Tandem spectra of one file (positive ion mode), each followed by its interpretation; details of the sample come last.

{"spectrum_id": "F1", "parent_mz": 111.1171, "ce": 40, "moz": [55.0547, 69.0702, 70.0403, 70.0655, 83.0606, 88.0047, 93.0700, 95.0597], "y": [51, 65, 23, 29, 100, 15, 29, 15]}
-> Losses from the precursor: C3H6 to 69.0702, C4H8 to 55.0547. Low-mass fragments fit 69.0702 C5H9+, 55.0547 C4H7+. The spectrum may be mixed. Elutes at 21.6 min.

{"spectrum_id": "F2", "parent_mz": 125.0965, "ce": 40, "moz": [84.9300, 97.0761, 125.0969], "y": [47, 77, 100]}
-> Ion formula C8H13O+; adduct and structure open. May be an in-source fragment. The spectrum may be mixed. Elutes at 21.6 min.

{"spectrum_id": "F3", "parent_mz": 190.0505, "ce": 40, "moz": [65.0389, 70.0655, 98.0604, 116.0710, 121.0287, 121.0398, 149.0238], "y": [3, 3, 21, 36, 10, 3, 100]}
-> Best ion formula, uncertain: C10H8NO3+. (p = 0.86) The spectrum may be mixed. Elutes at 21.6 min.
Assigned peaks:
  121.0287 C7H5O2+
  149.0238 C8H5O3+

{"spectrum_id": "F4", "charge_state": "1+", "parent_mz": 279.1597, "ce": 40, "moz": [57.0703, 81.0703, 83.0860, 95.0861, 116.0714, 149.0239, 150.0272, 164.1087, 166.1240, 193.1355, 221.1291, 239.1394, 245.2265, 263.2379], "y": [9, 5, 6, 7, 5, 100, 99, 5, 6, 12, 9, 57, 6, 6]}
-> C16H23O4+; most likely C16H22O4 as [M+H]+. No structure assigned. Some main peaks are unassigned, so the spectrum may be mixed. Elutes at 21.6 min.

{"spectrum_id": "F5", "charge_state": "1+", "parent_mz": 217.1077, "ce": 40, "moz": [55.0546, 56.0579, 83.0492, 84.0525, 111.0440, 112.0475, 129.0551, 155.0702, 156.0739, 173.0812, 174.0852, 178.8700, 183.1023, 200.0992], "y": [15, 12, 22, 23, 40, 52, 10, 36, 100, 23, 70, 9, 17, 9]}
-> Best ion formula, uncertain: C10H17O5+. Another ion of the same compound would help confirm this. Some main peaks are unassigned, so the spectrum may be mixed. Elutes at 21.6 min.

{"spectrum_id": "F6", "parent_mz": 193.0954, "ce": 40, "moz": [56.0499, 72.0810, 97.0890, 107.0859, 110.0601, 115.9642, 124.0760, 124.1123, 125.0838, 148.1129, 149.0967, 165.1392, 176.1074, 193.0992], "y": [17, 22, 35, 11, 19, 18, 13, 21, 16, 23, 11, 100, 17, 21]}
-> Best ion formula, uncertain: C8H14N2NaO2+. Another ion of the same compound would help confirm this. The spectrum may be mixed. Elutes at 21.6 min.

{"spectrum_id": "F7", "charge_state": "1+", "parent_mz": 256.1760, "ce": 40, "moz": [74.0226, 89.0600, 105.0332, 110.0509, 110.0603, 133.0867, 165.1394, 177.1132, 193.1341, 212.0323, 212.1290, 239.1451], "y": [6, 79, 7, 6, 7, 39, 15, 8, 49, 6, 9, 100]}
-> Best ion formula, uncertain: C10H26NO6+. This spectrum alone may not be enough to confirm it. Elutes at 21.6 min.

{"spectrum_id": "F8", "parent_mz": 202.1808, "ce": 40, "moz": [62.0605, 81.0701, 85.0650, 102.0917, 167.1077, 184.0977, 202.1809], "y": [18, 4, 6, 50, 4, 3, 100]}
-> [M+H]+ of C11H23NO2; a weak lead is 4-Hydroxy-1-(2-hydroxyethyl)-2,2,6,6-tetramethylpiperidine, CC1(C)CC(O)CC(C)(C)N1CCO or something close to it. Likely class: Piperidines. (p = 0.52). Elutes at 21.6 min.
Ranked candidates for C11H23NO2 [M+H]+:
  4-Hydroxy-1-(2-hydroxyethyl)-2,2,6,6-tetramethylpiperidine, CC1(C)CC(O)CC(C)(C)N1CCO 39%
  1-(2-hydroxyethyl)-2,2,5,6-tetramethylpiperidin-4-ol, CC1C(O)CC(C)(C)N(CCO)C1C 4%
  1-(2-hydroxyethyl)-2,2,5,5-tetramethylpiperidin-4-ol, CC1(C)CN(CCO)C(C)(C)CC1O 4%
  not listed 53%
Assigned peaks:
  62.0605 C2H8NO+
  81.0701 C6H9+
  85.0650 C5H9O+
  102.0917 C5H12NO+
  202.1809 C11H24NO2+ precursor

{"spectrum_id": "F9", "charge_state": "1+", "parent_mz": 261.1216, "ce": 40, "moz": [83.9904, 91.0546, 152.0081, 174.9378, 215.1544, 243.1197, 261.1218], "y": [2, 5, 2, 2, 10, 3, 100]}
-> Best ion formula, uncertain: C12H18N2NaO3+. Elutes at 21.6 min.

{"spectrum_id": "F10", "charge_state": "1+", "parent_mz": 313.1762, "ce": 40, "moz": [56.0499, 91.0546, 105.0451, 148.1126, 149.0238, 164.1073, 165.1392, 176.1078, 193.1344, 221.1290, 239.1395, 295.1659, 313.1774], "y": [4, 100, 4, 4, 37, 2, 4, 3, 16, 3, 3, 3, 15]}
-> Ranked ion formulas (unconfirmed): C15H25N2O5+ (score 0.96, explains 95%). If right, neutral C15H24N2O5, [M+H]+. Under C15H25N2O5+: fragment formulas: 193.1344 C11H17N2O+, 165.1392 C10H17N2+, 149.0238 C8H5O3+, 91.0546 C7H7+, 56.0499 C3H6N+. The spectrum may be mixed. Elutes at 21.6 min.

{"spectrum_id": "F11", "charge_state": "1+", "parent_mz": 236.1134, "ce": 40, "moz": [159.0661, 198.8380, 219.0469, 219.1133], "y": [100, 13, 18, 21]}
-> [M+NH4]+ of C9H14O6; a weak lead is triacetin, CC(=O)OCC(COC(C)=O)OC(C)=O or something close to it. (p = 0.52). Elutes at 21.6 min.
Ranked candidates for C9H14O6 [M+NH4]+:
  triacetin, CC(=O)OCC(COC(C)=O)OC(C)=O 41%
  not listed 59%
Assigned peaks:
  159.0661 C7H11O4+

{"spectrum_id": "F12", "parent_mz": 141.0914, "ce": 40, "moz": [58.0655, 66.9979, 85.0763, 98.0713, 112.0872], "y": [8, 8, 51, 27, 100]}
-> C8H13O2+; most likely C8H12O2 as [M+H]+. No structure assigned. The spectrum may be mixed. Elutes at 21.6 min.

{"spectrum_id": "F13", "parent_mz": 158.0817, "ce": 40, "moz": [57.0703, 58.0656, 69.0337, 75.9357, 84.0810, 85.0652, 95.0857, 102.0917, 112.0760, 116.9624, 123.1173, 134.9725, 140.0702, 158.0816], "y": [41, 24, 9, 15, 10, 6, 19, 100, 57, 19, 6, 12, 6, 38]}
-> C7H12NO3+; most likely C7H11NO3 as [M+H]+. No structure assigned. (p = 0.78) The spectrum may be mixed. Elutes at 21.6 min.
Assigned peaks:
  57.0703 C4H9+
  58.0656 C3H8N+
  69.0337 C4H5O+
  84.0810 C5H10N+
  85.0652 C5H9O+
  102.0917 C5H12NO+
  112.0760 C6H10NO+
  140.0702 C7H10NO2+
  158.0816 C7H12NO3+ precursor

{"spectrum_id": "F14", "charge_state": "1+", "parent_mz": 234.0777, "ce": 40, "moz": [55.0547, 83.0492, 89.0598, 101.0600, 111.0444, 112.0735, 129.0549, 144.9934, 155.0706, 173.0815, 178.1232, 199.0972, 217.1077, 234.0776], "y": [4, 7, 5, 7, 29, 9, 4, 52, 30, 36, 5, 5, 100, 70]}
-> Best ion formula, uncertain: C7H17NNaO4S+. The spectrum may be mixed. Elutes at 21.7 min.

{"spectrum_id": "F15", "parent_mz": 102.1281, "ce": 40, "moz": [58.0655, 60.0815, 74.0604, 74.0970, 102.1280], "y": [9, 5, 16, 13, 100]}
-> C6H16N+; most likely C6H15N as [M+H]+. No structure assigned. Likely class: Organonitrogen compounds. (p = 0.88) The spectrum may be mixed. Elutes at 21.7 min.
Ranked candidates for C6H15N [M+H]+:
  Triethylamine, CCN(CC)CC 41%
  hexylamine, CCCCCCN 14%
  1,3-Dimethylbutylamine, CC(C)CC(C)N 6%
  not listed 39%
Assigned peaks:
  58.0655 C3H8N+
  60.0815 C3H10N+
  74.0970 C4H12N+
  102.1280 C6H16N+ precursor

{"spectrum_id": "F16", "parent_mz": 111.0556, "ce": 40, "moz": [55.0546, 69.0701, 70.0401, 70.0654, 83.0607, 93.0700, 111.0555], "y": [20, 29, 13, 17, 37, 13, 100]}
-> C5H7N2O+; most likely C5H6N2O as [M+H]+. No structure assigned. The spectrum may be mixed. Elutes at 21.7 min.

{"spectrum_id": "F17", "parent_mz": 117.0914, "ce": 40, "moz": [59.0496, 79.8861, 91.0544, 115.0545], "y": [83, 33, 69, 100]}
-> Ion formula C6H13O2+; adduct and structure open. May be an in-source fragment. Elutes at 21.7 min.

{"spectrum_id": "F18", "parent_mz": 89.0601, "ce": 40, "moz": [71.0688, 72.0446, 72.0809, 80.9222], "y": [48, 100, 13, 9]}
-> Best ion formula, uncertain: C4H9O2+. May be an in-source fragment. Elutes at 21.7 min.

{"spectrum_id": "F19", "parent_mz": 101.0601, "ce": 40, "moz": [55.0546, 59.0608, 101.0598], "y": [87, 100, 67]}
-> C5H9O2+; most likely C5H8O2 as [M+H]+. No structure assigned. Elutes at 21.7 min.

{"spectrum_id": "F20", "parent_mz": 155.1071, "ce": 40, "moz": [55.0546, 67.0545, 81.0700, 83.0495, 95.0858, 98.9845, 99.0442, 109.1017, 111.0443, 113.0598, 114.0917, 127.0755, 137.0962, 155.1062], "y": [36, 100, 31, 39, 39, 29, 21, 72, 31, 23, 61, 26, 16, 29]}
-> C9H15O2+; most likely C9H14O2 as [M+H]+. No structure assigned. (p = 0.80) The spectrum may be mixed. Elutes at 21.7 min.
Assigned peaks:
  55.0546 C4H7+
  67.0545 C5H7+
  81.0700 C6H9+
  83.0495 C5H7O+
  95.0858 C7H11+
  99.0442 C5H7O2+
  109.1017 C8H13+
  111.0443 C6H7O2+
  113.0598 C6H9O2+
  127.0755 C7H11O2+
  137.0962 C9H13O+
  155.1062 C9H15O2+ precursor

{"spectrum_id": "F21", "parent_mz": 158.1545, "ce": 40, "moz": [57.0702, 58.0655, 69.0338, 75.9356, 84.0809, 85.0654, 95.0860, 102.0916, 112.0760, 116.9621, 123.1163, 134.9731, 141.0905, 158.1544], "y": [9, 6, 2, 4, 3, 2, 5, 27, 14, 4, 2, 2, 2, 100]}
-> Best ion formula, uncertain: C9H20NO+. (p = 0.90). Elutes at 21.7 min.
Assigned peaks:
  57.0702 C4H9+
  58.0655 C3H8N+
  69.0338 C4H5O+
  84.0809 C5H10N+
  85.0654 C5H9O+
  95.0860 C7H11+
  102.0916 C5H12NO+
  123.1163 C9H15+
  158.1544 C9H20NO+ precursor

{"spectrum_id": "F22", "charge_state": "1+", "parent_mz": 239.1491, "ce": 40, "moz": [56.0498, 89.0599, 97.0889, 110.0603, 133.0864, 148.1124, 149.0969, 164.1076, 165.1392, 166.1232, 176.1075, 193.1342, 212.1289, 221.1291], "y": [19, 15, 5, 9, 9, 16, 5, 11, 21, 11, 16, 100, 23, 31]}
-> Low-mass fragments fit 166.1232 C10H16NO+, 165.1392 C10H17N2+, 164.1076 C10H14NO+, 149.0969 C10H13O+, 133.0864 C6H13O3+, 110.0603 C6H8NO+, 89.0599 C4H9O2+, 56.0498 C3H6N+. The spectrum may be mixed. Elutes at 21.7 min.

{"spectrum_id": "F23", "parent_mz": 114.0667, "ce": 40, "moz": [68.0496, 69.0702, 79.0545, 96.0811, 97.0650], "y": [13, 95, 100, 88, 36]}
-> Best ion formula, uncertain: C4H8N3O+. The spectrum may be mixed. Elutes at 21.7 min.

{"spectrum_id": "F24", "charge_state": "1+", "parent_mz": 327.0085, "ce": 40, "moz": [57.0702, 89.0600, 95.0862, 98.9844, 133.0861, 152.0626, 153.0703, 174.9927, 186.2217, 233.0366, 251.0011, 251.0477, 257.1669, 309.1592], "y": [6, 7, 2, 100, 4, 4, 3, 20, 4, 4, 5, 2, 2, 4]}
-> Best ion formula, uncertain: C9H19Cl3O4P+. (p = 0.88). Elutes at 21.7 min.
Ranked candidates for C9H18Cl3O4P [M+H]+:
  Tris(1-chloro-2-propyl)phosphate, CC(CCl)OP(=O)(OC(C)CCl)OC(C)CCl 30%
  Tris(2-chloropropyl) phosphate, CC(Cl)COP(=O)(OCC(C)Cl)OCC(C)Cl 4%
  not listed 66%
Assigned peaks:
  57.0702 C4H9+

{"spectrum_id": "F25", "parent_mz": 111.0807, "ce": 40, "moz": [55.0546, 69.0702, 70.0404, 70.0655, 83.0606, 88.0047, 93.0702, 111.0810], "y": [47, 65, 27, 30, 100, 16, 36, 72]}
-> Losses from the precursor: H2O to 93.0702, C2H2O to 69.0702. Low-mass fragments fit 93.0702 C7H9+, 83.0606 C4H7N2+, 70.0655 C4H8N+, 70.0404 C2H4N3+, 69.0702 C5H9+, 55.0546 C4H7+. Often a marker: 70.0655 (proline immonium); isomers are possible. The spectrum may be mixed. Elutes at 21.7 min.

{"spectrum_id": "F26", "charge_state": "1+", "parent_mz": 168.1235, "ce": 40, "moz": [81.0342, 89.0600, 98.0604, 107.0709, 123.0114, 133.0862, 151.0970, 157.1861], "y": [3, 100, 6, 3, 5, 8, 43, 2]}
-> [M+NH4]+ of C6H14O4; a weak lead is Triethylene glycol, OCCOCCOCCO or something close to it. Likely class: Organooxygen compounds. (p = 0.52). Elutes at 21.7 min.
Ranked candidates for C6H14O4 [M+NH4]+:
  Triethylene glycol, OCCOCCOCCO 49%
  not listed 51%
Assigned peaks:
  89.0600 C4H9O2+
  133.0862 C6H13O3+
  151.0970 C6H15O4+

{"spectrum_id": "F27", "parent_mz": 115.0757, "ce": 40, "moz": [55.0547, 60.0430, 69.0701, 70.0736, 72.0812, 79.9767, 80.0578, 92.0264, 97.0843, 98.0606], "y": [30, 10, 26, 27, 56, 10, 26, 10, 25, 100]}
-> C6H11O2+; most likely C6H10O2 as [M+H]+. No structure assigned. The spectrum may be mixed. Elutes at 21.7 min.

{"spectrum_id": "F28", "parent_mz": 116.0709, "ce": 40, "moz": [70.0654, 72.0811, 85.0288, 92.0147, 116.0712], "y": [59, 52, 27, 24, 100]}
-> C5H10NO2+; most likely C5H9NO2 as [M+H]+. No structure assigned. (p = 0.71). Elutes at 21.7 min.
Ranked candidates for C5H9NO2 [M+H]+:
  Proline, O=C(O)C1CCCN1 30%
  3-amino-4,4-dimethyloxetan-2-one, CC1(C)OC(=O)C1N 7%
  not listed 63%
Assigned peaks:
  70.0654 C4H8N+
  72.0811 C4H10N+
  85.0288 C4H5O2+
  116.0712 C5H10NO2+ precursor

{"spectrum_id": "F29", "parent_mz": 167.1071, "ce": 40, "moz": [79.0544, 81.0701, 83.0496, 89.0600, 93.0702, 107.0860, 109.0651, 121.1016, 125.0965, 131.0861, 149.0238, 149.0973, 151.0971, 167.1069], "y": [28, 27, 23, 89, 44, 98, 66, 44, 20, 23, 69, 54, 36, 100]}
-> C10H15O2+; most likely C10H14O2 as [M+H]+. No structure assigned. (p = 0.86). Elutes at 21.7 min.
Assigned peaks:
  79.0544 C6H7+
  81.0701 C6H9+
  83.0496 C5H7O+
  93.0702 C7H9+
  107.0860 C8H11+
  109.0651 C7H9O+
  121.1016 C9H13+
  125.0965 C8H13O+
  131.0861 C10H11+
  149.0973 C10H13O+
  167.1069 C10H15O2+ precursor

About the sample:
Acquired on: Thermo Q Exactive HF-X Orbitrap
Study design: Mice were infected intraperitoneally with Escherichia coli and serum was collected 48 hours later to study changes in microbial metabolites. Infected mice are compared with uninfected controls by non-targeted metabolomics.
Sample: method: positive ion data-dependent MS/MS; run type: pooled QC; material: Blood (serum); chromatography: HILIC; SeQuant ZIC- pHILIC (150 x 2.1mm,5um)
Dataset: Aromatic Microbial Metabolite Hippuric Acid Potentiates Pro-Inflammatory Responses in Macrophages through TLR-MyD88 Signaling and Lipid Remodeling - Non-targeted metabolomics of C57BL/6 mice infected with Escherichia coli
